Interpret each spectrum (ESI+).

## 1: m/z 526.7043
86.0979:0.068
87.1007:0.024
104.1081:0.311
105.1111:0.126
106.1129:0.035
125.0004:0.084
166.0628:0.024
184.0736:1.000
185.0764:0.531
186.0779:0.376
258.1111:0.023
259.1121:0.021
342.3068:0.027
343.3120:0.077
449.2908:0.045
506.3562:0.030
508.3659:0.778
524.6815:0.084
Small ions: 104.1081 C5H14NO+, 86.0979 C5H12N+. Commonly read as 104.1081 (choline), though other structures fit. No confident formula. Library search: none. Observed at 2.4 min.

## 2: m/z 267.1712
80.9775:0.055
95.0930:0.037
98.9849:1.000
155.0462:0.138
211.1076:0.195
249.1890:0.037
Candidate ion formulas, none certain: C12H28O4P+, score 0.39. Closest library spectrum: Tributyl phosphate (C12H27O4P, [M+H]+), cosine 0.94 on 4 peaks; too weak to name it. Observed at 1.2 min.

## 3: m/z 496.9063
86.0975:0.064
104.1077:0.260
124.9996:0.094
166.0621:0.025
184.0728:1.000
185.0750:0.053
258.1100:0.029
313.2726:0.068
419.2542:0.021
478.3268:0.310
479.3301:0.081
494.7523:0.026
Small ions: 104.1077 C5H14NO+, 86.0975 C5H12N+. Commonly read as 104.1077 (choline), though other structures fit. No confident formula. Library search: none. Observed at 1.7 min.

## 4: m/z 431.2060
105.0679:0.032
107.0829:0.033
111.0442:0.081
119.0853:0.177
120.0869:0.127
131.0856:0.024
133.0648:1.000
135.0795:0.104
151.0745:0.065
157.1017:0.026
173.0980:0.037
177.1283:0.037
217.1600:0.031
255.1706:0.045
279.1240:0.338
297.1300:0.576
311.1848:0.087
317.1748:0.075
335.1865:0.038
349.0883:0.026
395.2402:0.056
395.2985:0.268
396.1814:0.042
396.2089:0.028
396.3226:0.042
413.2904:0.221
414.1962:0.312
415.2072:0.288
Candidate ion formulas, none certain: C24H31O7+, score 0.26. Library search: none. Observed at 0.7 min.

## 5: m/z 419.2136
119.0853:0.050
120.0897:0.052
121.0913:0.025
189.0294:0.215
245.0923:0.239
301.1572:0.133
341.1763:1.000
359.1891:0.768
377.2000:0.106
Candidate ion formulas, none certain: C22H31N2O6+, score 0.12. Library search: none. Observed at 0.8 min.

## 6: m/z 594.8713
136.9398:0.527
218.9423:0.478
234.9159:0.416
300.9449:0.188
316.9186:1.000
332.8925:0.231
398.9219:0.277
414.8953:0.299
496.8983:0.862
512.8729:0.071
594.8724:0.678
Reads as inorganic or metal-containing ion. Estimated probability 0.80. Observed at 0.4 min.

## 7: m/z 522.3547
86.0995:0.014
88.1146:0.012
104.1112:0.062
124.9999:0.012 [C2H6O4P+]
184.0738:0.224 [C5H15NO4P+]
325.1160:0.013
337.2681:0.020
339.2941:0.047
487.3481:0.049
487.3734:0.032
504.3346:0.049
505.3734:0.017
522.3521:1.000 [precursor]
Ion formula probably C26H53NO7P+. This spectrum alone may not be enough to confirm it. Estimated probability 0.61. Observed at 3.0 min.

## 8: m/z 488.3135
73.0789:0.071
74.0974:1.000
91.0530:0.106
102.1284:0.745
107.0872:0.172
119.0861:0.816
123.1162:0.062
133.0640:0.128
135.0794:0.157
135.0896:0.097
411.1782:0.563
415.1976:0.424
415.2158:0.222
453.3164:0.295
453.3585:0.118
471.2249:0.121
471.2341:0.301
Small ions: 119.0861 C9H11+, 102.1284 C6H16N+, 74.0974 C4H12N+. Candidate ion formulas, none certain: C32H42NO3+, score 0.34. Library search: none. Observed at 0.8 min.

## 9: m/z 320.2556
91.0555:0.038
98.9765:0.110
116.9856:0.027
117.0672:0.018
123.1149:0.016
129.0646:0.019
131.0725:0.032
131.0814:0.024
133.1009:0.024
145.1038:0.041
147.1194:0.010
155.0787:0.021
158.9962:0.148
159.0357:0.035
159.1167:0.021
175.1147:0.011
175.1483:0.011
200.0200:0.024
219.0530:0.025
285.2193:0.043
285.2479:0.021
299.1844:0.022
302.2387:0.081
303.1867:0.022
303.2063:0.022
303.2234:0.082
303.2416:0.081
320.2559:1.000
Precursor loses H2O + NH3 to 285.2193. Small ions: 91.0555 C7H7+. Commonly read as 91.0555 (benzyl or tropylium), though other structures fit. No confident formula. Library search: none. Observed at 1.4 min.

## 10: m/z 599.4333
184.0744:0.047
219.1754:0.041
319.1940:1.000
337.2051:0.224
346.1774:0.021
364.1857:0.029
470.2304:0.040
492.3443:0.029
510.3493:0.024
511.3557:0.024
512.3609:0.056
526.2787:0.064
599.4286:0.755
Candidate ion formulas, none certain: C38H55N4O2+, score 0.12. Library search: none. Observed at 1.9 min.

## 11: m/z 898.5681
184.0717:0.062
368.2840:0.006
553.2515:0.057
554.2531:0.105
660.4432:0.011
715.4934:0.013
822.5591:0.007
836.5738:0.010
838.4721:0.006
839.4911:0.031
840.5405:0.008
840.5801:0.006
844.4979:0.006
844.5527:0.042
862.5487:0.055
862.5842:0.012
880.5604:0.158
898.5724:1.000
Precursor loses H2O to 880.5604, 2 H2O to 862.5487. No confident formula. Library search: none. Observed at 3.1 min.

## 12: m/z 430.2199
81.0355:0.033
88.1175:0.036
105.0733:0.022
107.0840:0.044
111.0437:0.068 [C6H7O2+]
117.0667:0.023
119.0856:0.572 [C9H11+]
133.0647:0.385 [C9H9O+]
135.0799:0.124 [C9H11O+]
145.0490:0.023
151.0748:0.105 [C9H11O2+]
159.0833:0.024
187.1092:0.026
199.1102:0.048
215.1090:0.025
245.1174:0.034
261.1158:0.074
263.1260:0.238 [C15H19O4+]
279.1221:0.316 [C15H19O5+]
341.1864:0.036
395.1863:0.289 [C24H27O5+ loss of H2O + NH3]
413.1211:0.039
413.1917:1.000
430.2215:0.468 [precursor]
Ion C24H32NO6+, likely [M+NH4]+ of C24H28O6; structure open. Estimated probability 0.98. Observed at 0.7 min.

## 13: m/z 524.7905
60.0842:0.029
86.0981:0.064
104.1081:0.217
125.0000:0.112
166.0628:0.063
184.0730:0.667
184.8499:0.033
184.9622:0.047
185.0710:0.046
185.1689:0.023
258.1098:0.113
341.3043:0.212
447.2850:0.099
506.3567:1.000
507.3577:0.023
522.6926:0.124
Small ions: 104.1081 C5H14NO+, 86.0981 C5H12N+. Commonly read as 104.1081 (choline), though other structures fit. No confident formula. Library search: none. Observed at 2.4 min.

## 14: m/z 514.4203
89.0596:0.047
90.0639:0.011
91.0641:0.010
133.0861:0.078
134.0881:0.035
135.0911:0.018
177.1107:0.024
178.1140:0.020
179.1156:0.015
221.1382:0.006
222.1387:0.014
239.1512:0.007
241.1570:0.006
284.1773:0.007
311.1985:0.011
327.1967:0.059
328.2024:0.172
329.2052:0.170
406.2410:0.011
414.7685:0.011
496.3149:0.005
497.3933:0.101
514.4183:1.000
Ion formula probably C26H58NO8+. The selected precursor is its M+2 isotope peak. Observed at 1.7 min.

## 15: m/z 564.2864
119.0854:0.293 [C9H11+]
129.0545:0.032
133.0645:0.063 [C9H9O+]
184.0707:0.032
279.1212:0.132 [C15H19O5+]
413.1930:0.104 [C24H29O6+]
413.2132:0.023
427.1642:0.041
461.2122:0.023
496.3355:0.028
504.3543:0.028
547.2672:1.000 [C33H39O7+ loss of NH3]
564.2948:0.326 [precursor]
Ion formula probably C33H42NO7+. Estimated probability 0.57. Observed at 1.5 min.

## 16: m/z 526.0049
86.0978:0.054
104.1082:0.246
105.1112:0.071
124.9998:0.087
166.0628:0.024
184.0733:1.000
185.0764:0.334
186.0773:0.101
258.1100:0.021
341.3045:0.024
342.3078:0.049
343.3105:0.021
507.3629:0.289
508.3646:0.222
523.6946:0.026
Small ions: 104.1082 C5H14NO+, 86.0978 C5H12N+. Commonly read as 104.1082 (choline), though other structures fit. No confident formula. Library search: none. Observed at 2.4 min.

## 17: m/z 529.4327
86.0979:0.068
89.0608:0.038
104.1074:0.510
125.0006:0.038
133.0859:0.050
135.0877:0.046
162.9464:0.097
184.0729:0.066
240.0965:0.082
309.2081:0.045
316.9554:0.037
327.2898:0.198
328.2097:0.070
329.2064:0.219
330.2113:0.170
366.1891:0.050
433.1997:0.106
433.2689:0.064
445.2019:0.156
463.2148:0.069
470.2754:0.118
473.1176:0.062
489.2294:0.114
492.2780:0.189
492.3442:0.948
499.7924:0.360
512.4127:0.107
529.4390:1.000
Precursor loses NH3 to 512.4127. Small ions: 104.1074 C5H14NO+, 86.0979 C5H12N+. Commonly read as 104.1074 (choline), though other structures fit. No confident formula. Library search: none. Observed at 2.0 min.

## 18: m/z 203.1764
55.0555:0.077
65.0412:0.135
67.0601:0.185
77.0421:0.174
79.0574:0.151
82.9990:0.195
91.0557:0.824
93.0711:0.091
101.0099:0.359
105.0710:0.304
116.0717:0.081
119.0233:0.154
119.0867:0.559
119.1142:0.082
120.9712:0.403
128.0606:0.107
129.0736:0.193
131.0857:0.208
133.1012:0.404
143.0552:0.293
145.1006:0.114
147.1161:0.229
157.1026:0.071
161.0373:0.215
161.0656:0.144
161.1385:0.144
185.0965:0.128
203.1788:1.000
Precursor loses C4H8 to 147.1161. Small ions: 116.0717 C5H10NO2+, 55.0555 C4H7+. No confident formula. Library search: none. Observed at 0.5 min.

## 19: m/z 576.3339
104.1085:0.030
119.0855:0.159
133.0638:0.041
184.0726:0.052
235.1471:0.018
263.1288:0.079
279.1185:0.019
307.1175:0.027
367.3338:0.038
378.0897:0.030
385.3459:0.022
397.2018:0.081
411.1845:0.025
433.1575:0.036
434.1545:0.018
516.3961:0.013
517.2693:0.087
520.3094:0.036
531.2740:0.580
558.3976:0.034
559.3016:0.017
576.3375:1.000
Small ions: 104.1085 C5H14NO+. Candidate ion formulas, none certain: C32H50NO6S+, score 0.10. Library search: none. Observed at 2.9 min.

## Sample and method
Organism or sample type: Rattus norvegicus
Material: plasma
Genotype: high capacity runner
Feeding state: Fast
Time: 52 weeks of diet
Treatment: caloric restriction 40%
Method: reversed phase LC-QTOF
Title: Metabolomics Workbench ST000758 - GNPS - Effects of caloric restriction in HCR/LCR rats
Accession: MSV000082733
